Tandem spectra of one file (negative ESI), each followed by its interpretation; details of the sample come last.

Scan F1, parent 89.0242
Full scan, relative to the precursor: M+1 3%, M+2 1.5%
61.9072, int 7 | 70.0764, int 8 | 71.0136, int 32 (C3H3O2-) | 87.0085, int 17 | 89.0241, int 999 (C3H5O3- (precursor))
-> C3H5O3-; most likely C3H6O3 as [M-H]-. No structure assigned. RT 3.8 min. Collision energy 35.
Ranked candidates for C3H6O3 [M-H]-: Dihydroxyacetone, O=C(CO)CO: 30%; none of these: 70%

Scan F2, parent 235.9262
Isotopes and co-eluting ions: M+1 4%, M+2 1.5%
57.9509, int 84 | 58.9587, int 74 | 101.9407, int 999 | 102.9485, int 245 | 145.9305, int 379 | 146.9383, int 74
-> Reads as inorganic or metal-containing ion. RT 3.8 min. Collision energy 35.

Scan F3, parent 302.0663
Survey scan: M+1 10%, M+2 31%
57.9754, int 175 | 81.9551, int 120 | 101.9405, int 152 | 110.0243, int 999 (C5H4NO2-) | 121.1115, int 120 | 125.8912, int 117 | 128.0350, int 291 (C5H6NO3-) | 134.0470, int 153 (C5H4N5-) | 142.9197, int 118 | 178.9103, int 145 | 206.2125, int 105 | 240.0505, int 157
-> Ion formula probably C10H13ClN5O4-. This ion alone may not settle the call. RT 3.8 min. Collision energy 35.

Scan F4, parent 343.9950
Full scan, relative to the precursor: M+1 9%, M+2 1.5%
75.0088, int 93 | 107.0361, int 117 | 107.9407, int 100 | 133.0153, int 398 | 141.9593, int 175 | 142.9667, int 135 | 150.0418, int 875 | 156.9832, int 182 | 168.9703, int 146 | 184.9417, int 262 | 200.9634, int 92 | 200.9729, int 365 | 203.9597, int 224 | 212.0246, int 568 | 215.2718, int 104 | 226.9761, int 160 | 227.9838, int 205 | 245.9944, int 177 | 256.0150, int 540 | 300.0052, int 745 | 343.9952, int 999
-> Reads as inorganic or metal-containing ion. This scan alone may not settle the call. RT 3.8 min. Collision energy 35.

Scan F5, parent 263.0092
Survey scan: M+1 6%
62.9638, int 787 | 78.9589, int 73 (O3P-) | 80.9744, int 727 (H2O3P-) | 104.9286, int 82 | 145.0880, int 50 | 151.0160, int 68 (C4H8O4P-) | 153.9078, int 45 | 199.0374, int 999 | 244.9984, int 106 (C5H11O7P2-) | 263.0091, int 87 (C5H13O8P2- (precursor))
-> Ion formula probably C5H13O8P2-. RT 3.8 min. Collision energy 35.

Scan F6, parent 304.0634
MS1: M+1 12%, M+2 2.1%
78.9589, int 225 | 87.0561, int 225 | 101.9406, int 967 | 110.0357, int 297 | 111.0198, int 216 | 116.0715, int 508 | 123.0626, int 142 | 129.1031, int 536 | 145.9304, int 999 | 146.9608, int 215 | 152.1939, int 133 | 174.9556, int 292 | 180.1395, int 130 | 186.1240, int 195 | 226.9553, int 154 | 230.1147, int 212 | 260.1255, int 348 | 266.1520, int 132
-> Unassigned. RT 3.8 min. Collision energy 35.

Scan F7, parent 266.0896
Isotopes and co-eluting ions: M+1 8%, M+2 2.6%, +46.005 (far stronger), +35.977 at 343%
73.9533, int 64 | 76.9324, int 64 | 92.0454, int 59 | 93.0108, int 61 | 113.0424, int 73 | 134.0468, int 999 (C5H4N5-) | 153.0307, int 70 (C6H5N2O3-) | 176.2189, int 88 | 219.8456, int 64 | 263.2118, int 73
-> Tentatively Adenosine, Nc1ncnc2c1ncn2C1OC(CO)C(O)C1O (C10H13N5O4, [M-H]-). RT 3.8 min. Collision energy 35.
Ranked candidates for C10H13N5O4 [M-H]-: Adenosine, Nc1ncnc2c1ncn2C1OC(CO)C(O)C1O: 52%; none of these: 48%

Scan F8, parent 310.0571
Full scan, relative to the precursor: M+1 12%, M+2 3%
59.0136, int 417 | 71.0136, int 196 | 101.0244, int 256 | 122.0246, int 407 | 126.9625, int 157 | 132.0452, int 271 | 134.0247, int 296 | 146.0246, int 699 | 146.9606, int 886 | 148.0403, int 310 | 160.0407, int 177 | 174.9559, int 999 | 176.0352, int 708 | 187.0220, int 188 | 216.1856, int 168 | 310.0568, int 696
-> Losses from the precursor: C6H8O6 to 134.0247. RT 3.8 min. Collision energy 35.

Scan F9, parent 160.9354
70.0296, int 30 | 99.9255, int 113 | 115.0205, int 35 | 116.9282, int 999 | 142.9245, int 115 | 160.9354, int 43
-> Reads as inorganic or metal-containing ion. RT 3.8 min. Collision energy 35.

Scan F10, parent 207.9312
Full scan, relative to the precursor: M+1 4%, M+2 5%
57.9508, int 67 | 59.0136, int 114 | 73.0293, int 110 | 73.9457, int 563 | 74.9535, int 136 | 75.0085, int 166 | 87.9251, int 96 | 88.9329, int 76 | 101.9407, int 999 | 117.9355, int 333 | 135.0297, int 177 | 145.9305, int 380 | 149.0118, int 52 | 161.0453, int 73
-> Reads as inorganic or metal-containing ion. RT 3.8 min. Collision energy 35.

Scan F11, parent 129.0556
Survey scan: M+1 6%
61.0073, int 478 | 83.9861, int 429 | 85.0292, int 999 (C4H5O2-) | 98.9390, int 899
-> Ion formula probably C6H9O3-. RT 3.8 min. Collision energy 35.
Ranked candidates for C6H10O3 [M-H]-: 2-Oxohexanoic acid, CCCCC(=O)C(=O)O: 11%; none of these: 89%

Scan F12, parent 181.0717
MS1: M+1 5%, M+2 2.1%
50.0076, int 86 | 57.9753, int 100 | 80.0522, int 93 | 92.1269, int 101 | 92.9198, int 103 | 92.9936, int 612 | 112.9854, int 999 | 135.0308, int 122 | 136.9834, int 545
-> Ion formula probably C6H13O6-. Some main peaks are unassigned, so the spectrum may be mixed. RT 3.8 min. Collision energy 35.

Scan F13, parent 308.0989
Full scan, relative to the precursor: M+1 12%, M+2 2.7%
80.9751, int 34 | 87.0085, int 999 (C3H3O3-) | 87.9957, int 34 | 98.0609, int 159 (C5H8NO-) | 155.9323, int 42 | 159.1208, int 37 | 161.1490, int 34 | 161.9902, int 39 | 170.0452, int 97 (C7H8NO4-) | 235.2895, int 35 | 257.2249, int 33 | 265.1639, int 39 | 285.7689, int 43
-> Tentatively N-acetylneuraminate, CC(=O)NC1C(O)CC(O)(C(=O)O)OC1C(O)C(O)CO (C11H19NO9, [M-H]-). Likely class: Organooxygen compounds. RT 3.9 min. Collision energy 35.
Ranked candidates for C11H19NO9 [M-H]-: N-acetylneuraminate, CC(=O)NC1C(O)CC(O)(C(=O)O)OC1C(O)C(O)CO: 51%; Aceneuramic acid, CC(=O)NC(C(O)CC(=O)C(=O)O)C(O)C(O)C(O)CO: 8%; none of these: 41%

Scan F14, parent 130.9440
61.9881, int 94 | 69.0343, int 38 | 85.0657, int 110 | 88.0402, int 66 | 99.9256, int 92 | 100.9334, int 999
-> Reads as inorganic or metal-containing ion. RT 3.9 min. Collision energy 35.

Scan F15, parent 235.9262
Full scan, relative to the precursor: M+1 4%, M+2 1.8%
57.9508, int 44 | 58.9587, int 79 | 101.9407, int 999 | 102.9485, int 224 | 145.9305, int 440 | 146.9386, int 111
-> Reads as inorganic or metal-containing ion. RT 3.9 min. Collision energy 35.

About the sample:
Species: Homo sapiens
Instrument: Thermo Fusion Tribrid Orbitrap
Clinical group: ulcerative colitis
Material: colon biopsy
Treatment: after FMT-AID
Run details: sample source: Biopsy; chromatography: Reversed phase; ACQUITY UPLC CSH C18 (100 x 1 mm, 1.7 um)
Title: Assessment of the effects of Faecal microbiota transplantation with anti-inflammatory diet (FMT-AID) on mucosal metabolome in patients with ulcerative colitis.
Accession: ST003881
